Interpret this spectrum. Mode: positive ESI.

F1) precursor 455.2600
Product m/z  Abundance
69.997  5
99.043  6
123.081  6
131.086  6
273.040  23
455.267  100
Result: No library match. No confident formula. By mass alone: 131.086 C10H11+, 123.081 C8H11O+. tR 4.4 min.

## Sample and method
Sample origin: Mus musculus
Acquired on: Q Exactive
This injection: health: healthy; method: C18 reverse phase, positive mode, Q Exactive; material: serum; extract: methanol-water (4:1); treatment: control (no sleep deprivation); strain: C57BL/6N
Title: ONR Primary - plasma
